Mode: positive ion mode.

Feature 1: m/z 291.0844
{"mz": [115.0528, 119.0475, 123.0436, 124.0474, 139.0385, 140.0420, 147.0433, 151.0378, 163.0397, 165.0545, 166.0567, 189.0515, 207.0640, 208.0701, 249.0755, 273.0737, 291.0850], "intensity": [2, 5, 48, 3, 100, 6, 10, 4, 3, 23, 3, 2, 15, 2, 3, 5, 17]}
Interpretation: Likely epicatechin, Oc1cc(O)c2c(c1)OC(c1ccc(O)c(O)c1)C(O)C2 (C15H14O6, [M+H]+). Likely class: Flavonoids. Confidence 0.83. RT = 2.0 min.
Structure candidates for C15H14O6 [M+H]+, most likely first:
epicatechin, Oc1cc(O)c2c(c1)OC(c1ccc(O)c(O)c1)C(O)C2: 0.83
something else: 0.17
Peak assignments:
119.0475 C8H7O+
123.0436 C7H7O2+
139.0385 C7H7O3+
147.0433 C9H7O2+
165.0545 C9H9O3+
207.0640 C11H11O4+ (C4H4O2 lost)
273.0737 C15H13O5+ (H2O lost)
291.0850 precursor

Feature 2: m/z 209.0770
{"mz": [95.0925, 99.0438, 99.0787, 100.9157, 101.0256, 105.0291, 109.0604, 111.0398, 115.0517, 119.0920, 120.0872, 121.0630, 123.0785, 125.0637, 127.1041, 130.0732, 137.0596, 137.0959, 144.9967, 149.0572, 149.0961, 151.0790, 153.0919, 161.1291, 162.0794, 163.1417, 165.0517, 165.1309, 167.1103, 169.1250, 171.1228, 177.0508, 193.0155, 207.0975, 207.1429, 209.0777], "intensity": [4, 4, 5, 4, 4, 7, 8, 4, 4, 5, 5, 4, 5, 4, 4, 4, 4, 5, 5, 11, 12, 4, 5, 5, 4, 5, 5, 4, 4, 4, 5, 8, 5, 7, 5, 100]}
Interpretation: Tentative composition C9H14NaO4+. Another ion of the same compound would help confirm this. RT = 2.4 min

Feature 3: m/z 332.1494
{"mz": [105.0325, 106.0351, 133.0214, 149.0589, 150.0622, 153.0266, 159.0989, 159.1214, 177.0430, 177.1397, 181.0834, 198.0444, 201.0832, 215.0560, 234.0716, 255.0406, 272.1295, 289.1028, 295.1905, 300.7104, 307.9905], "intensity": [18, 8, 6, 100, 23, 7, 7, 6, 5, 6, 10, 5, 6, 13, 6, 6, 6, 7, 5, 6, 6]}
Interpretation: Likely Diethylene glycol dibenzoate, O=C(OCCOCCOC(=O)c1ccccc1)c1ccccc1 (C18H18O5, [M+NH4]+). Likely class: Benzene and substituted derivatives. This scan alone may not settle the call. Confidence 0.85. RT = 1.6 min.
Structure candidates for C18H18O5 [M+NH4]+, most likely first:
Diethylene glycol dibenzoate, O=C(OCCOCCOC(=O)c1ccccc1)c1ccccc1: 0.85
something else: 0.15
Peak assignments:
105.0325 C7H5O+ benzoyl
149.0589 C9H9O2+
159.0989 C8H15O3+
181.0834 C10H13O3+
272.1295 C16H18NO3+ (C2H4O2 lost)
289.1028 C16H17O5+ (C2H5N lost)

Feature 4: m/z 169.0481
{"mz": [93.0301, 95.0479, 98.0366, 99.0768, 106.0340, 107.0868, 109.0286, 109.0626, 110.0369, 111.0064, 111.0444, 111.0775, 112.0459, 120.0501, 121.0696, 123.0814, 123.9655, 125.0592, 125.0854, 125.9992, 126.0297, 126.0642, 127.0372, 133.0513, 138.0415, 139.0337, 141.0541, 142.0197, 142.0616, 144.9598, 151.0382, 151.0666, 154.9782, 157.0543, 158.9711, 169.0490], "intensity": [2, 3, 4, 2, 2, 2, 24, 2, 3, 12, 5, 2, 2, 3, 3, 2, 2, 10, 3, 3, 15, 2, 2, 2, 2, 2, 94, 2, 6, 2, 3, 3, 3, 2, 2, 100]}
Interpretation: Likely formula C8H8O4 ([M+H]+, ion C8H9O4+). Confidence 0.80. RT = 2.1 min.
Structure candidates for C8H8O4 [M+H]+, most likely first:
2,6-Dimethoxyquinone, COC1=CC(=O)C=C(OC)C1=O: 0.30
2,5-Dimethoxy-1,4-benzoquinone, COC1=CC(=O)C(OC)=CC1=O: 0.17
4,5-dimethoxycyclohexa-3,5-diene-1,2-dione, COC1=CC(=O)C(=O)C=C1OC: 0.09
3,5-dimethoxycyclohexa-3,5-diene-1,2-dione, COC1=CC(=O)C(=O)C(OC)=C1: 0.05
something else: 0.39
Peak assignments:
109.0286 C6H5O2+ (C2H4O2 lost)
111.0064 C5H3O3+ (C3H6O lost)
111.0444 C6H7O2+ (C2H2O2 lost)
125.0592 C7H9O2+ (CO2 lost)
141.0541 C7H9O3+ (CO lost)
169.0490 precursor

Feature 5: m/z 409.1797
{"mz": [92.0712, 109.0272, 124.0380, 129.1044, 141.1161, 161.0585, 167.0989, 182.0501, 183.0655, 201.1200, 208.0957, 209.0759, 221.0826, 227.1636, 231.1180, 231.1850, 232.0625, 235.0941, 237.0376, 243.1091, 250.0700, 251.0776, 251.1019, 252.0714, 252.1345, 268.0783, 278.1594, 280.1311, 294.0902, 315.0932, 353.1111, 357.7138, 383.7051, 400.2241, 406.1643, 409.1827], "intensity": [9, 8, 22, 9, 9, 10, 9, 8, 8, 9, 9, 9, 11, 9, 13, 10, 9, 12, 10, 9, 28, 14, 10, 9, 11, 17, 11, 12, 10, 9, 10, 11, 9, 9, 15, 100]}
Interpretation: Tentative composition C19H30NaO8+. Another ion of the same compound would help confirm this. RT = 2.4 min

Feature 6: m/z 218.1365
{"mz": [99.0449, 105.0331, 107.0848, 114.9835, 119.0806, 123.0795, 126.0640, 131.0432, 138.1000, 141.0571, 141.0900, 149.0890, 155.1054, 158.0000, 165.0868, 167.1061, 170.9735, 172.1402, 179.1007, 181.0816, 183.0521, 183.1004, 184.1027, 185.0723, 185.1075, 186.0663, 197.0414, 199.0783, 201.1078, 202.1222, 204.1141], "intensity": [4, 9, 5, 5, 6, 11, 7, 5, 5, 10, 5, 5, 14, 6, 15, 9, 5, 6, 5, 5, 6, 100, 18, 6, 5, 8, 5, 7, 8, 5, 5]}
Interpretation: Tentative composition C10H20NO4+. Confidence 0.89. RT = 2.0 min.
Peak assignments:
99.0449 C5H7O2+
105.0331 C7H5O+
107.0848 C8H11+
123.0795 C8H11O+ (C2H9NO3 lost)
141.0900 C8H13O2+ (C2H7NO2 lost)
155.1054 C9H15O2+ (CH5NO2 lost)
183.1004 C10H15O3+ (H2O + NH3 lost)

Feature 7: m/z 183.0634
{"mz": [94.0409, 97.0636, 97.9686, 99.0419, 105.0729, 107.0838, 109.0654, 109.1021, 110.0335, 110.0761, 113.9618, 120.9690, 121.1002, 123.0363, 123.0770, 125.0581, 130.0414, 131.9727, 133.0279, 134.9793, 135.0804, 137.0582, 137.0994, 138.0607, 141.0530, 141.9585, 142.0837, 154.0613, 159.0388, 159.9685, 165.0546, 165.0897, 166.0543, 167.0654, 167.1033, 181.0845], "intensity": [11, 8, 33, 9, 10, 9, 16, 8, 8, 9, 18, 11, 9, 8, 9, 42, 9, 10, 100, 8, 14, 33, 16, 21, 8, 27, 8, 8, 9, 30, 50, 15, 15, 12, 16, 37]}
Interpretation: Tentative composition C9H11O4+. RT = 1.8 min

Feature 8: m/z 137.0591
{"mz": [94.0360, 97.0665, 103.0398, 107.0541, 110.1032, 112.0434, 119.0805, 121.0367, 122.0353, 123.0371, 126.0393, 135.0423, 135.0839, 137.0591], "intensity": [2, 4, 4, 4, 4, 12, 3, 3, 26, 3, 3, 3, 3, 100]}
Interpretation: Tentative composition C8H9O2+. This scan alone may not settle the call. RT = 2.1 min

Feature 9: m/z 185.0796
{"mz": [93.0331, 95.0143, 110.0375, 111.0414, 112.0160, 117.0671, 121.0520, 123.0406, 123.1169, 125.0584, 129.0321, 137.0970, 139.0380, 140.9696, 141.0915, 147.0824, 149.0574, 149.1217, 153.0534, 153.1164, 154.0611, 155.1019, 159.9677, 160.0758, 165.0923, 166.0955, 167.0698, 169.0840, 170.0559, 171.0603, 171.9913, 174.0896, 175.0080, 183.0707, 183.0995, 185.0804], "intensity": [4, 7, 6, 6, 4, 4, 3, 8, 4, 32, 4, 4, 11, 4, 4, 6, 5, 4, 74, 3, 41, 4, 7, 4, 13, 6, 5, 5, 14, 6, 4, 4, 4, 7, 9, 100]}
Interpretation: [M+H]+ of C9H12O4; best candidate, uncertain: 3,4,5-Trimethoxyphenol, COc1cc(O)cc(OC)c1OC. Confidence 0.58. RT = 2.2 min.
Structure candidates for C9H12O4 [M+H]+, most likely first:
3,4,5-Trimethoxyphenol, COc1cc(O)cc(OC)c1OC: 0.58
2,4,5-trimethoxyphenol, COc1cc(OC)c(OC)cc1O: 0.04
something else: 0.38
Peak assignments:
93.0331 C6H5O+ (C3H8O3 lost)
125.0584 C7H9O2+ (C2H4O2 lost)
139.0380 C7H7O3+ (C2H6O lost)
141.0915 C8H13O2+ (CO2 lost)
149.0574 C9H9O2+ (2 H2O lost)
153.0534 C8H9O3+ (CH4O lost)
167.0698 C9H11O3+ (H2O lost)
185.0804 precursor

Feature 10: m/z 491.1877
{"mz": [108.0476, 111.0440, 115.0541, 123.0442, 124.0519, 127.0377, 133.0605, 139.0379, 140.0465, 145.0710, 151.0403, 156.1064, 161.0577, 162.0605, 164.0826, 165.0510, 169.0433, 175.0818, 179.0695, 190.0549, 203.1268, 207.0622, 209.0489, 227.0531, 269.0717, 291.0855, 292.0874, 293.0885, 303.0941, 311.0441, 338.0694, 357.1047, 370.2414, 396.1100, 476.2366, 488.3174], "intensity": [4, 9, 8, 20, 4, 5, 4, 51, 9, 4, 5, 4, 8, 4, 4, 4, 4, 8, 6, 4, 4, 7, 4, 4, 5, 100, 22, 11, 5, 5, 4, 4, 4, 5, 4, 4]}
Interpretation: Tentative composition C25H31O10+. Confidence 0.75. RT = 2.0 min.
Peak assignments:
111.0440 C6H7O2+
115.0541 C9H7+
123.0442 C7H7O2+
127.0377 C6H7O3+
139.0379 C7H7O3+
161.0577 C10H9O2+
179.0695 C10H11O3+
203.1268 C10H19O4+
207.0622 C11H11O4+
227.0531 C10H11O6+
291.0855 C15H15O6+

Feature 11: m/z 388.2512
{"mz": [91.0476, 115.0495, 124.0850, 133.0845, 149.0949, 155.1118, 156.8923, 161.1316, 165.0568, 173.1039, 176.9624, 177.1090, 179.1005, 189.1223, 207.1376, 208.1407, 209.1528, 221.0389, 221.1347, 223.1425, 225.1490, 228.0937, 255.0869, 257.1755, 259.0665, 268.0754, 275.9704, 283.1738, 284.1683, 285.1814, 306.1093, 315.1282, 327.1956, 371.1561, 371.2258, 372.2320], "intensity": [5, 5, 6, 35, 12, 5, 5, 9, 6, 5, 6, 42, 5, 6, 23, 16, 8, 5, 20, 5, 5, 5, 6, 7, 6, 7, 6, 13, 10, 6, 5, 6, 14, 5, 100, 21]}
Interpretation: Likely Octaethylene glycol, OCCOCCOCCOCCOCCOCCOCCOCCO (C16H34O9, [M+NH4]+). Likely class: Organooxygen compounds. This scan alone may not settle the call. Confidence 0.81. RT = 2.4 min.
Structure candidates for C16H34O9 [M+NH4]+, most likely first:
Octaethylene glycol, OCCOCCOCCOCCOCCOCCOCCOCCO: 0.81
something else: 0.19
Peak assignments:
133.0845 C6H13O3+
149.0949 C10H13O+
161.1316 C12H17+
207.1376 C13H19O2+
209.1528 C13H21O2+
225.1490 C13H21O3+
257.1755 C14H25O4+
283.1738 C12H27O7+
284.1683 C11H26NO7+
327.1956 C14H31O8+ (C2H7NO lost)
371.2258 C16H35O9+ (NH3 lost)

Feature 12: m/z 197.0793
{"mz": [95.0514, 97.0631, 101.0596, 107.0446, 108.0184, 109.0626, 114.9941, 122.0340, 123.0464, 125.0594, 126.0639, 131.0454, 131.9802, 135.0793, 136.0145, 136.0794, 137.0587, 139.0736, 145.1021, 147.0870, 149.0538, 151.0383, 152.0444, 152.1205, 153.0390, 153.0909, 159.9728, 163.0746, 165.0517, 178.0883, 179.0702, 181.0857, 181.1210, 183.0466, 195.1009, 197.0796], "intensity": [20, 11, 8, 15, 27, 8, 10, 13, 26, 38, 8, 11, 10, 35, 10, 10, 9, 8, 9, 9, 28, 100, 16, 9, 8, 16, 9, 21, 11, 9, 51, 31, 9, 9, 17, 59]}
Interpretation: Tentative composition C10H13O4+. Confidence 0.86. RT = 2.2 min.
Peak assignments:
97.0631 C6H9O+
101.0596 C5H9O2+ (C5H4O2 lost)
109.0626 C7H9O+ (C3H4O3 lost)
125.0594 C7H9O2+ (C3H4O2 lost)
135.0793 C9H11O+ (CH2O3 lost)
137.0587 C8H9O2+ (C2H4O2 lost)
139.0736 C8H11O2+ (C2H2O2 lost)
151.0383 C8H7O3+ (C2H6O lost)
153.0909 C9H13O2+ (CO2 lost)
165.0517 C9H9O3+ (CH4O lost)
179.0702 C10H11O3+ (H2O lost)
197.0796 precursor

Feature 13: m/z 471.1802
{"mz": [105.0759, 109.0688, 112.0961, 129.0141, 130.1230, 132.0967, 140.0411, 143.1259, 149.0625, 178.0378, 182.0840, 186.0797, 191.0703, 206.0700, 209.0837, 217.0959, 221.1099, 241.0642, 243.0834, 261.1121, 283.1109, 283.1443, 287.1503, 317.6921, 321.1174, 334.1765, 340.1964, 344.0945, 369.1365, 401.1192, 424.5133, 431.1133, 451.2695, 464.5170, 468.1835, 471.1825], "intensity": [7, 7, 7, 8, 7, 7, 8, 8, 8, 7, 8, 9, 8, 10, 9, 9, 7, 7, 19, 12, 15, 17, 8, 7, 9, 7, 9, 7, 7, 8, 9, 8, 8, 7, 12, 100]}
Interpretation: [M+Na]+ of C28H24N4O2; best candidate, uncertain: Tarazepide, CN1C(=O)C(NC(=O)c2cc3cccc4c3n2CCC4)N=C(c2ccccc2)c2ccccc21. Confidence 0.58. RT = 2.4 min.
Peak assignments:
140.0411 C3H7N3NaO2+
401.1192 C25H18N2NaO2+ (C3H6N2 lost)

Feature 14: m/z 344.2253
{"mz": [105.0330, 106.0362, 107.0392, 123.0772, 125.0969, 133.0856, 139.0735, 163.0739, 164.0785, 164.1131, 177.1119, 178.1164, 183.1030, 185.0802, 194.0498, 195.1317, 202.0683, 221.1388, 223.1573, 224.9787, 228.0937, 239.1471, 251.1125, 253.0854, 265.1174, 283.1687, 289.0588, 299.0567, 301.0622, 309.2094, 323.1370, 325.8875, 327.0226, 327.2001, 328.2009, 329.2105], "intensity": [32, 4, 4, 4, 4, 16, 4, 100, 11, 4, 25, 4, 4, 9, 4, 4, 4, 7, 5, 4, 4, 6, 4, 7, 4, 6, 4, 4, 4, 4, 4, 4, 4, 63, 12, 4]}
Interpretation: Likely heptaethylene glycol, OCCOCCOCCOCCOCCOCCOCCO (C14H30O8, [M+NH4]+). Likely class: Organooxygen compounds. Confidence 0.86. RT = 2.3 min.
Structure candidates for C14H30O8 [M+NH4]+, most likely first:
heptaethylene glycol, OCCOCCOCCOCCOCCOCCOCCO: 0.86
something else: 0.14
Peak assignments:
105.0330 C7H5O+
125.0969 C8H13O+
133.0856 C6H13O3+
163.0739 C10H11O2+
177.1119 C8H17O4+
185.0802 C9H13O4+
239.1471 C10H23O6+
327.2001 C14H31O8+ (NH3 lost)

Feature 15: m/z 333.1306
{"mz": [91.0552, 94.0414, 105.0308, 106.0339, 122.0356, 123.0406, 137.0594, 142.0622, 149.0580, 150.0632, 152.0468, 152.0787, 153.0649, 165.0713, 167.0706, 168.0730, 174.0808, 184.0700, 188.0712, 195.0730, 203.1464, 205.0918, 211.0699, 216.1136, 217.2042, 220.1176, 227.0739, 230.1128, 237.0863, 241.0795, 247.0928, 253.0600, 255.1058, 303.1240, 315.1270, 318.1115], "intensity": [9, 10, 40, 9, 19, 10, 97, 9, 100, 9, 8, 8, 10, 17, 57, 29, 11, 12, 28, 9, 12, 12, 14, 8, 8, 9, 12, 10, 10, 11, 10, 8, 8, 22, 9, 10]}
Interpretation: Tentative composition C18H21O6+. This scan alone may not settle the call. Confidence 0.86. RT = 2.2 min.
Peak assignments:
91.0552 C7H7+
137.0594 C8H9O2+
149.0580 C9H9O2+
167.0706 C9H11O3+
247.0928 C14H15O4+ (C4H6O2 lost)
303.1240 C17H19O5+ (CH2O lost)

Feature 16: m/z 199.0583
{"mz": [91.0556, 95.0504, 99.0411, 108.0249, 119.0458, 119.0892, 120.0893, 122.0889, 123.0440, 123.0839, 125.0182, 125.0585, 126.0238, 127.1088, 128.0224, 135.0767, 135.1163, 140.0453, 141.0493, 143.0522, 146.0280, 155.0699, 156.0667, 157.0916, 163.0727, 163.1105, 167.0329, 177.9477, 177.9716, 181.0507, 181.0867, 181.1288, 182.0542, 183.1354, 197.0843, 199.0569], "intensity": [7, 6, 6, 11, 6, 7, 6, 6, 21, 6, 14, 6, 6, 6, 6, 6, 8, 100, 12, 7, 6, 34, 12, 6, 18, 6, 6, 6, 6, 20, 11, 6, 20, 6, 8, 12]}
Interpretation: [M+H]+ of C9H10O5; best candidate, uncertain: Syringic acid, COc1cc(C(=O)O)cc(OC)c1O. Likely class: Benzene and substituted derivatives. Confidence 0.58. RT = 2.3 min.
Structure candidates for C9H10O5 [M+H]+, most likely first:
Syringic acid, COc1cc(C(=O)O)cc(OC)c1O: 0.58
3-Hydroxy-4,5-dimethoxybenzoic acid, COc1cc(C(=O)O)cc(O)c1OC: 0.13
something else: 0.29
Peak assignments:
91.0556 C7H7+
95.0504 C6H7O+
123.0440 C7H7O2+ (C2H4O3 lost)
125.0585 C7H9O2+ (C2H2O3 lost)
155.0699 C8H11O3+ (CO2 lost)
167.0329 C8H7O4+ (CH4O lost)
199.0569 precursor

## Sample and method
Organism or sample type: Homo sapiens
Mass spectrometer: maXis
Study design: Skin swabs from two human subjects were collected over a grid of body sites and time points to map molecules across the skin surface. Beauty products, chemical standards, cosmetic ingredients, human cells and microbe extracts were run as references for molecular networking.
Material: skin swab
Title: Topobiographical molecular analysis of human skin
